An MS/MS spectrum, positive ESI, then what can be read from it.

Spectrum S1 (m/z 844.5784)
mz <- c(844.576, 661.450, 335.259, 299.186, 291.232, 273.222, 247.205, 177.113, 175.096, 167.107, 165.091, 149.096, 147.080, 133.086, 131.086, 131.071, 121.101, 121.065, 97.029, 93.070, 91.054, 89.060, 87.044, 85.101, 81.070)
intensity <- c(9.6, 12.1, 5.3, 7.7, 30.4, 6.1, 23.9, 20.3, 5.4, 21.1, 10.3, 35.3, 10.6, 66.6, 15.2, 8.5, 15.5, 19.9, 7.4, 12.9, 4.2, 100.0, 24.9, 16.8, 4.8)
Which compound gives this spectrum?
Low-mass fragments fit 167.107 C10H15O2+, 165.091 C10H13O2+, 149.096 C10H13O+, 147.080 C10H11O+, 133.086 C6H13O3+, 131.086 C10H11+, 121.101 C9H13+, 121.065 C8H9O+, 97.029 C5H5O2+, 93.070 C7H9+, 89.060 C4H9O2+, 87.044 C4H7O2+, 85.101 C6H13+. Often a marker: 133.086 (polyethylene glycol unit), 89.060 (polyethylene glycol unit); isomers are possible. No formula scored well. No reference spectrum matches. Retention 11.4 min.

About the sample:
Source given for the study: environmental samples
Instrument: Q Exactive
Preparation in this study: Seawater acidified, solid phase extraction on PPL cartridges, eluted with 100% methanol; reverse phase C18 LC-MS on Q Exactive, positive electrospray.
This injection: method: C18 reverse phase, Q Exactive, positive ESI; setting: Station M; extract: solid phase extraction (PPL), methanol; material: dissolved organic matter from seawater (PPL extract)
Dataset: Lab ETNP 2017 and 2018
Accession: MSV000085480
